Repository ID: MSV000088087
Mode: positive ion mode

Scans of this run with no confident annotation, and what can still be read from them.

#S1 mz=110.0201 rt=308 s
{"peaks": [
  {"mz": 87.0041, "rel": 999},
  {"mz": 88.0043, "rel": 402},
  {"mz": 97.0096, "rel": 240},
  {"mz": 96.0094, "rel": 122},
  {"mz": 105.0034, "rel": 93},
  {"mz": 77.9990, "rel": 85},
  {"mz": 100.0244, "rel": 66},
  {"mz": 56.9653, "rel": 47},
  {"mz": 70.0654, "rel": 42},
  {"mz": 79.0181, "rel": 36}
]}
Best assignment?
Likely magnesium adduct ion: MgC2H4N3O+. (p = 0.91)

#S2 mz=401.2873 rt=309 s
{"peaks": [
  {"mz": 401.2873, "rel": 999, "label": "C20H42NaO6+ precursor"},
  {"mz": 115.0368, "rel": 441, "label": "C3H8NaO3+"},
  {"mz": 165.0912, "rel": 62, "label": "C10H13O2+"},
  {"mz": 119.0859, "rel": 56, "label": "C9H11+"},
  {"mz": 81.0700, "rel": 48, "label": "C6H9+"},
  {"mz": 90.9768, "rel": 38},
  {"mz": 151.0756, "rel": 34, "label": "C9H11O2+"},
  {"mz": 191.1068, "rel": 34},
  {"mz": 149.0965, "rel": 33, "label": "C10H13O+"},
  {"mz": 55.0547, "rel": 27, "label": "C4H7+"}
]}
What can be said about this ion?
C20H42NaO6+; most likely C20H42O6 as [M+Na]+. No structure assigned. A better scan would help confirm this. (p = 0.80)

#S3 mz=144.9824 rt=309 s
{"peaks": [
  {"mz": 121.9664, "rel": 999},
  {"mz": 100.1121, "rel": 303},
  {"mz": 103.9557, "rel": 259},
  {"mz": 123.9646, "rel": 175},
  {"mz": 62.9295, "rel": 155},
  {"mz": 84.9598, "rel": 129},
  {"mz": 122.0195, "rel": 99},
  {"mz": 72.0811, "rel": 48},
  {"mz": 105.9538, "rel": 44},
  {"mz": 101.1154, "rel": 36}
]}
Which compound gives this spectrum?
Reads as inorganic or metal-containing ion. (p = 0.80)

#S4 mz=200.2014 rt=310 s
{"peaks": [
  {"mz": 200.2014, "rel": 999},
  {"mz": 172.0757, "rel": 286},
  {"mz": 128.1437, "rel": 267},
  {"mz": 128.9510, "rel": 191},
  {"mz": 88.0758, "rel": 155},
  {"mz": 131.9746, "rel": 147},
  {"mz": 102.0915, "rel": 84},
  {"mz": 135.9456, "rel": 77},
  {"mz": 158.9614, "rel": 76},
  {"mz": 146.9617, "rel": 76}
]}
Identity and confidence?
Best ion formula, uncertain: C12H26NO+.

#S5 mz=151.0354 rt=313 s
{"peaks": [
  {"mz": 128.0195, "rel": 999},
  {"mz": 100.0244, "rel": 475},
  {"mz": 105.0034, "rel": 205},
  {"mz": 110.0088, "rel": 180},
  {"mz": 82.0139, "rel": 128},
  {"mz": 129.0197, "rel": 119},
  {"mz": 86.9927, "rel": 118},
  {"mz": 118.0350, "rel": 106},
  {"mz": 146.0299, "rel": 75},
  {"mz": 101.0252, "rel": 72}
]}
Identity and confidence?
Likely magnesium adduct ion: MgC5H7N2O2+. (p = 0.79)

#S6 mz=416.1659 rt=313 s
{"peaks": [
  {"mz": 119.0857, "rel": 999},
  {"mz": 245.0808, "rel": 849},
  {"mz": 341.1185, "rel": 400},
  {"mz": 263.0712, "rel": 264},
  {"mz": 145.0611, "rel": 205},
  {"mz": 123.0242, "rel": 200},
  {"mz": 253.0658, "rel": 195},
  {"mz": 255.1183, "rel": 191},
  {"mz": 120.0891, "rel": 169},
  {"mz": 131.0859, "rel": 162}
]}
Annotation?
Low-mass fragments fit 145.0611 C5H9N2O3+, 131.0859 C10H11+, 119.0857 C9H11+.

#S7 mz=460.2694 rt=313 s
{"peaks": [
  {"mz": 119.0857, "rel": 999, "label": "C9H11+"},
  {"mz": 165.0911, "rel": 222, "label": "C10H13O2+"},
  {"mz": 135.0807, "rel": 207, "label": "C9H11O+"},
  {"mz": 245.0807, "rel": 166, "label": "C14H13O4+"},
  {"mz": 341.1185, "rel": 159},
  {"mz": 305.0979, "rel": 113},
  {"mz": 416.1665, "rel": 105},
  {"mz": 277.1027, "rel": 89},
  {"mz": 120.0893, "rel": 84},
  {"mz": 107.0858, "rel": 77, "label": "C8H11+"}
]}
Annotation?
Best ion formula, uncertain: C26H38NO6+. A better scan would help confirm this. (p = 0.85)

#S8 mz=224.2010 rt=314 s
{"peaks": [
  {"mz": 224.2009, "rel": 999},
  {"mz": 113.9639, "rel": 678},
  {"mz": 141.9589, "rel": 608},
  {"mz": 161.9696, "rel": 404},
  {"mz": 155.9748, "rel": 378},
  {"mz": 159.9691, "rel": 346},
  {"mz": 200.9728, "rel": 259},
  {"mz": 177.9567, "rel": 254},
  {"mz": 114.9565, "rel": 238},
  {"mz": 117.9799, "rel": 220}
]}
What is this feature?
Best ion formula, uncertain: C14H26NO+. Much of the strong signal is not assigned to this ion.

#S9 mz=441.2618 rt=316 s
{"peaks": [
  {"mz": 155.0105, "rel": 999, "label": "C3H8O5P+"},
  {"mz": 165.0912, "rel": 440, "label": "C10H13O2+"},
  {"mz": 98.9842, "rel": 353, "label": "H4O4P+"},
  {"mz": 90.9767, "rel": 316},
  {"mz": 229.0474, "rel": 199, "label": "C6H14O7P+"},
  {"mz": 173.0213, "rel": 192, "label": "C3H10O6P+"},
  {"mz": 149.0961, "rel": 189, "label": "C10H13O+"},
  {"mz": 158.9642, "rel": 122},
  {"mz": 83.0857, "rel": 113, "label": "C6H11+"},
  {"mz": 123.1170, "rel": 101, "label": "C9H15+"}
]}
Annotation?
Tentatively the lipid LPG O-14:1 (C20H41O8P, [M+H]+). (p = 0.53)

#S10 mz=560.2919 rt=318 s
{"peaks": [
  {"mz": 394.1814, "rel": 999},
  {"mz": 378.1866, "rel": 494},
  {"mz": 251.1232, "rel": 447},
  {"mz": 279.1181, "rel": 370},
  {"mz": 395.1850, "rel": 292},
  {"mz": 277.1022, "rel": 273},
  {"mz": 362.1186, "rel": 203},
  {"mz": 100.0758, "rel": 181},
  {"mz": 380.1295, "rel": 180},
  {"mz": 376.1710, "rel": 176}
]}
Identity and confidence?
Low-mass fragments fit 100.0758 C5H10NO+.

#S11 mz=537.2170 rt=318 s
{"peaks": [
  {"mz": 123.0243, "rel": 999, "label": "C7H4FO+"},
  {"mz": 494.1609, "rel": 705, "label": "C28H24FN2NaO4+•"},
  {"mz": 402.1109, "rel": 562},
  {"mz": 537.2180, "rel": 461, "label": "C31H31FN2NaO4+ precursor"},
  {"mz": 110.0603, "rel": 438, "label": "C6H8NO+"},
  {"mz": 120.0447, "rel": 426, "label": "C7H6NO+"},
  {"mz": 495.1644, "rel": 412},
  {"mz": 360.1027, "rel": 305, "label": "C22H15FNO3+"},
  {"mz": 407.1164, "rel": 289, "label": "C24H17FN2NaO2+"},
  {"mz": 403.1147, "rel": 217}
]}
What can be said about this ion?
Best ion formula, uncertain: C31H31FN2NaO4+. Another ion of the same compound would help confirm this. (p = 0.66)

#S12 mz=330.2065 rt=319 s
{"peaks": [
  {"mz": 135.0443, "rel": 999, "label": "C8H7O2+"},
  {"mz": 330.2063, "rel": 692, "label": "C20H28NO3+ precursor"},
  {"mz": 72.0810, "rel": 630, "label": "C4H10N+"},
  {"mz": 229.1224, "rel": 239, "label": "C15H17O2+"},
  {"mz": 98.0602, "rel": 168, "label": "C5H8NO+"},
  {"mz": 70.0655, "rel": 144, "label": "C4H8N+"},
  {"mz": 149.0600, "rel": 135, "label": "C9H9O2+"},
  {"mz": 95.0856, "rel": 120, "label": "C7H11+"},
  {"mz": 295.2266, "rel": 112},
  {"mz": 109.1013, "rel": 102, "label": "C8H13+"}
]}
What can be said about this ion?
Tentatively Piperamide-C9:1, O=C(CCCCCCC=Cc1ccc2c(c1)OCO2)N1CCCC1 (C20H27NO3, [M+H]+). Likely class: Benzodioxoles. (p = 0.60).
Chance of each structure for C20H27NO3 [M+H]+: Piperamide-C9:1, O=C(CCCCCCC=Cc1ccc2c(c1)OCO2)N1CCCC1 (0.60); CC(C)CNC(=O)C=CCCCC=CCc1ccc2c(c1)OCO2 (0.04); not listed (0.36)

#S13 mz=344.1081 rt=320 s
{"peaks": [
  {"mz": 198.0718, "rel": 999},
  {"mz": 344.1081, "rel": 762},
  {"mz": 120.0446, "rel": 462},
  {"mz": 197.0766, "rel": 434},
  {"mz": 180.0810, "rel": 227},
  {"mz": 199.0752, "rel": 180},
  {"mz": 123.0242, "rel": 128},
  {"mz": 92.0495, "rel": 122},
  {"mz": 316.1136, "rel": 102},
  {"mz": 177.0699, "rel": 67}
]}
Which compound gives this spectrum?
Formula candidates: C15H23NO4PS+, score 0.65. If right, neutral C15H22NO4PS, [M+H]+. Under C15H23NO4PS+: main product ions: 316.1136 C14H23NO3PS+, 180.0810 C13H10N+, 177.0699 C14H9+, 120.0446 C7H6NO+, 92.0495 C6H6N+. Losses from the precursor: CO to 316.1136.

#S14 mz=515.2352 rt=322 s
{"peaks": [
  {"mz": 394.1814, "rel": 999},
  {"mz": 251.1231, "rel": 578, "label": "C18H16F+"},
  {"mz": 279.1180, "rel": 463},
  {"mz": 277.1026, "rel": 431, "label": "C19H14FO+"},
  {"mz": 362.1186, "rel": 409, "label": "C22H17FNO3+"},
  {"mz": 378.1859, "rel": 370},
  {"mz": 100.0757, "rel": 296, "label": "C5H10NO+"},
  {"mz": 395.1851, "rel": 274},
  {"mz": 380.1294, "rel": 245},
  {"mz": 376.1709, "rel": 233}
]}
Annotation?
C31H32FN2O4+; most likely C31H31FN2O4 as [M+H]+. No structure assigned. A better scan would help confirm this. (p = 0.77).
Chance of each structure for C31H31FN2O4 [M+H]+: CC(C)c1c(C(=O)Nc2ccc(O)cc2)c(-c2ccccc2)c(-c2ccc(F)cc2)n1CCCCC(=O)O (in silico) (0.12); not listed (0.88)

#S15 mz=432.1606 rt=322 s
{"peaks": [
  {"mz": 123.0243, "rel": 999, "label": "C7H4FO+"},
  {"mz": 198.0718, "rel": 379, "label": "C13H9FN+"},
  {"mz": 344.1081, "rel": 270},
  {"mz": 94.0652, "rel": 226, "label": "C6H8N+"},
  {"mz": 197.0766, "rel": 185, "label": "C14H10F+"},
  {"mz": 120.0446, "rel": 158, "label": "C7H6NO+"},
  {"mz": 269.0609, "rel": 113},
  {"mz": 304.1131, "rel": 108},
  {"mz": 180.0810, "rel": 100, "label": "C13H10N+"},
  {"mz": 295.1130, "rel": 99}
]}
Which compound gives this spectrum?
Best ion formula, uncertain: C26H23FNO4+. (p = 0.67).
Chance of each structure: CC(C)C(=O)C1(C(=O)Nc2ccccc2)OC1(C(=O)c1ccc(F)cc1)c1ccccc1 as [M+H]+ (0.27); CC(C)C1(O)OC(O)(c2ccc(F)cc2)C2(c3ccccc3)OC12C(=O)Nc1ccccc1 as [M+H-H2O]+ (0.04); not listed (0.69)

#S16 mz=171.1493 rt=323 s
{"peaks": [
  {"mz": 100.1122, "rel": 999, "label": "C6H14N+ (loss of C3H5NO)"},
  {"mz": 171.1493, "rel": 628, "label": "C9H19N2O+ precursor"},
  {"mz": 89.0710, "rel": 400, "label": "C3H9N2O+ (loss of C6H10)"},
  {"mz": 88.9527, "rel": 309},
  {"mz": 72.0447, "rel": 266, "label": "C3H6NO+ (loss of C6H13N)"},
  {"mz": 150.0143, "rel": 258},
  {"mz": 142.1466, "rel": 197},
  {"mz": 111.0806, "rel": 162, "label": "C7H11O+ (loss of C2H8N2)"},
  {"mz": 122.0194, "rel": 153},
  {"mz": 148.9771, "rel": 140}
]}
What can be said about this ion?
C9H19N2O+; most likely C9H18N2O as [M+H]+. No structure assigned. (p = 0.83)

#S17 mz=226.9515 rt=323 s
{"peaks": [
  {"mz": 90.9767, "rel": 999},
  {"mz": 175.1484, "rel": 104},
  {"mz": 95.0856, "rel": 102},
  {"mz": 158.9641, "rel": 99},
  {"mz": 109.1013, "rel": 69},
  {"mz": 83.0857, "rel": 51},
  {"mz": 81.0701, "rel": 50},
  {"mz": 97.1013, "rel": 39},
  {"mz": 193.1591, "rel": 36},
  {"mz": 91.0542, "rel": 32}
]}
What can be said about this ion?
Likely salt cluster ion: C3H3O6Na4+. (p = 0.97)

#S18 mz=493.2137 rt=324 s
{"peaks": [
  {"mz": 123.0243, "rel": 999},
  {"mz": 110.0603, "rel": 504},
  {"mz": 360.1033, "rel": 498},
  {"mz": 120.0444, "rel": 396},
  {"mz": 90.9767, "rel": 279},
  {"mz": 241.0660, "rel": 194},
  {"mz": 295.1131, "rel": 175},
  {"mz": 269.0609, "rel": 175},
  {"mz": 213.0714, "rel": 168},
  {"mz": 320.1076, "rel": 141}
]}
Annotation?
Low-mass fragments fit 110.0603 C6H8NO+.

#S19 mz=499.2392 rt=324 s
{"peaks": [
  {"mz": 380.2021, "rel": 999},
  {"mz": 338.1550, "rel": 433},
  {"mz": 381.2054, "rel": 291},
  {"mz": 320.1446, "rel": 203},
  {"mz": 406.1813, "rel": 167},
  {"mz": 238.1028, "rel": 137, "label": "C16H13FN+"},
  {"mz": 339.1585, "rel": 101},
  {"mz": 120.0447, "rel": 47, "label": "C7H6NO+ (*C(=O)Nc1ccccc1)"},
  {"mz": 407.1844, "rel": 46},
  {"mz": 499.2386, "rel": 46, "label": "C31H32FN2O3+ precursor"}
]}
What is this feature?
[M+H]+ of C31H31FN2O3, probably CC(C)c1c(C(=O)Nc2ccccc2)c(-c2ccccc2)c(-c2ccc(F)cc2)n1CCCCC(=O)O. Likely class: Pyrroles. (p = 0.74).
Chance of each structure for C31H31FN2O3 [M+H]+: CC(C)c1c(C(=O)Nc2ccccc2)c(-c2ccccc2)c(-c2ccc(F)cc2)n1CCCCC(=O)O (0.74); not listed (0.26)

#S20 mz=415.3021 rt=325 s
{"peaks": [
  {"mz": 415.3027, "rel": 999, "label": "C21H44NaO6+ precursor"},
  {"mz": 115.0368, "rel": 439, "label": "C3H8NaO3+"},
  {"mz": 119.0858, "rel": 371, "label": "C9H11+"},
  {"mz": 95.0854, "rel": 57, "label": "C7H11+"},
  {"mz": 90.9765, "rel": 53},
  {"mz": 165.0913, "rel": 48, "label": "C10H13O2+"},
  {"mz": 109.1014, "rel": 44, "label": "C8H13+"},
  {"mz": 64.9778, "rel": 41},
  {"mz": 323.2555, "rel": 37, "label": "C18H36NaO3+ (loss of C3H8O3)"},
  {"mz": 135.1172, "rel": 35, "label": "C10H15+"}
]}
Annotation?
Best ion formula, uncertain: C21H44NaO6+. Another ion of the same compound would help confirm this. (p = 0.64)

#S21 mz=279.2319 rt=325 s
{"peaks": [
  {"mz": 81.0700, "rel": 999, "label": "C6H9+"},
  {"mz": 95.0856, "rel": 968, "label": "C7H11+"},
  {"mz": 67.0546, "rel": 552, "label": "C5H7+"},
  {"mz": 80.9481, "rel": 512},
  {"mz": 109.1014, "rel": 437, "label": "C8H13+"},
  {"mz": 149.0238, "rel": 413},
  {"mz": 279.2315, "rel": 365, "label": "C18H31O2+ precursor"},
  {"mz": 179.0856, "rel": 359},
  {"mz": 123.1171, "rel": 260, "label": "C9H15+"},
  {"mz": 90.9767, "rel": 230}
]}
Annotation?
Tentatively the lipid FA 18:2;O (C18H32O3, [M+H-H2O]+). (p = 0.64)

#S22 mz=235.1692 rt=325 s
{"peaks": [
  {"mz": 235.1693, "rel": 999, "label": "C15H23O2+ precursor"},
  {"mz": 179.1069, "rel": 248, "label": "C11H15O2+ (*c1cc(C=O)cc(C(C)(C)C)c1O)"},
  {"mz": 57.0704, "rel": 155, "label": "C4H9+ (*C(C)(C)C)"},
  {"mz": 180.1103, "rel": 26},
  {"mz": 172.9780, "rel": 12},
  {"mz": 123.0440, "rel": 12, "label": "C7H7O2+"},
  {"mz": 90.9766, "rel": 11},
  {"mz": 95.0854, "rel": 9},
  {"mz": 91.8887, "rel": 9},
  {"mz": 86.0964, "rel": 8}
]}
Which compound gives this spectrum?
[M+H]+ of C15H22O2, probably 3,5-Ditert-butyl-4-hydroxybenzaldehyde, CC(C)(C)c1cc(C=O)cc(C(C)(C)C)c1O. (p = 0.86).
Chance of each structure for C15H22O2 [M+H]+: 3,5-Ditert-butyl-4-hydroxybenzaldehyde, CC(C)(C)c1cc(C=O)cc(C(C)(C)C)c1O (0.86); 3,5-Di-tert-butylsalicylaldehyde, CC(C)(C)c1cc(C=O)c(O)c(C(C)(C)C)c1 (0.06); not listed (0.08)

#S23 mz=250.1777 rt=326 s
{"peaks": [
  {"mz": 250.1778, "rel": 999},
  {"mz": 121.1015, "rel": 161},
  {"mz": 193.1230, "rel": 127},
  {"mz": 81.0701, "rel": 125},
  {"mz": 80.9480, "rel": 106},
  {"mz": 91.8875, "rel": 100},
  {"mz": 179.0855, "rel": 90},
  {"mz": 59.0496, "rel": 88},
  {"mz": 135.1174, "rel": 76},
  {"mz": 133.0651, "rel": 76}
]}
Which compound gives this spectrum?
The ion is C13H25NNaO2+. Another ion of the same compound would help confirm this.

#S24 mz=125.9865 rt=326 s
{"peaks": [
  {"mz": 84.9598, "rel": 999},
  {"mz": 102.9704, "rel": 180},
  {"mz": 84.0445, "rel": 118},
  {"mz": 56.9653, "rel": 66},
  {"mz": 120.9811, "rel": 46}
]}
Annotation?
Likely calcium adduct ion: CaC3H4NO2+. (p = 0.65)

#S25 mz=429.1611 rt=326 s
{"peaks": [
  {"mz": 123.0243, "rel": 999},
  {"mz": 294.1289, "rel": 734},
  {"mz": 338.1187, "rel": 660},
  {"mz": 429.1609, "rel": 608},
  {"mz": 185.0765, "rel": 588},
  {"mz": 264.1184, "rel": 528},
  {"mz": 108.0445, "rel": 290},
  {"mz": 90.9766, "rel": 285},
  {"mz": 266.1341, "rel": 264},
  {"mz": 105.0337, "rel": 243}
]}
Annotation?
Low-mass fragments fit 108.0445 C6H6NO+.

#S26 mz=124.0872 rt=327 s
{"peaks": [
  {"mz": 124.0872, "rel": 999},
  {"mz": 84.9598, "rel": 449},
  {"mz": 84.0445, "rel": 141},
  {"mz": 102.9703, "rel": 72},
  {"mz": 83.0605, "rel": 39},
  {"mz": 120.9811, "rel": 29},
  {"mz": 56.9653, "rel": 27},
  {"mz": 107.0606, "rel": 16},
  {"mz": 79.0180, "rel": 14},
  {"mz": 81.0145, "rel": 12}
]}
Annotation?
Best ion formula, uncertain: C6H10N3+. This spectrum alone may not be enough to confirm it.

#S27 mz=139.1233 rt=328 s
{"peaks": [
  {"mz": 139.1233, "rel": 999, "label": "C8H15N2+ precursor"},
  {"mz": 74.0967, "rel": 374, "label": "C4H12N+ (loss of C4H3N)"},
  {"mz": 116.9720, "rel": 203},
  {"mz": 98.0965, "rel": 101, "label": "C6H12N+ (loss of C2H3N)"},
  {"mz": 70.0655, "rel": 74, "label": "C4H8N+ (loss of C4H7N)"},
  {"mz": 56.9653, "rel": 69},
  {"mz": 111.0917, "rel": 64, "label": "C6H11N2+ (loss of C2H4)"},
  {"mz": 113.9640, "rel": 63},
  {"mz": 97.0760, "rel": 53, "label": "C5H9N2+ (loss of C3H6)"},
  {"mz": 96.0809, "rel": 45, "label": "C6H10N+ (loss of C2H5N)"}
]}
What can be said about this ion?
Best ion formula, uncertain: C8H15N2+. This spectrum alone may not be enough to confirm it. (p = 0.73)

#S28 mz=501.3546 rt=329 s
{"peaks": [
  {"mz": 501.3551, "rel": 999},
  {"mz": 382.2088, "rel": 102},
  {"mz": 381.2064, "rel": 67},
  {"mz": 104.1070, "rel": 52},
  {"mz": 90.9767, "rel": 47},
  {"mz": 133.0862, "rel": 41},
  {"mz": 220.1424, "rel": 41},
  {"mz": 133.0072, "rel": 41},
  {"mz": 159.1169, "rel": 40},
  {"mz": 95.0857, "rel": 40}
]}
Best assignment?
The ion is C29H50NaO5+. Another ion of the same compound would help confirm this.

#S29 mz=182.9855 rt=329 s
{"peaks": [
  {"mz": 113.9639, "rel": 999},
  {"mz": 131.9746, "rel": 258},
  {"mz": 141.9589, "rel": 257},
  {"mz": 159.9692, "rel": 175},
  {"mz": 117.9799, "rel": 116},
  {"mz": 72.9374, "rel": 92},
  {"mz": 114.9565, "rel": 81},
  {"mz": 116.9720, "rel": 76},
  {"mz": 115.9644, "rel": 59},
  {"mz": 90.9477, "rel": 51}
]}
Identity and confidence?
Reads as inorganic or metal-containing ion. (p = 0.80)

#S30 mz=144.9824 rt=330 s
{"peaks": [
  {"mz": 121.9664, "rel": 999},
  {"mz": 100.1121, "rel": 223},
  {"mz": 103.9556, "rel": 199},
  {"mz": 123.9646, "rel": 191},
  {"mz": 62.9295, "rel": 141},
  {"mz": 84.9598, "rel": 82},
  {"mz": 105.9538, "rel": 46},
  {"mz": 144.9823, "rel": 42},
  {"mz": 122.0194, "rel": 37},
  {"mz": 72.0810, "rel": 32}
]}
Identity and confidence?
Reads as inorganic or metal-containing ion. (p = 0.80)
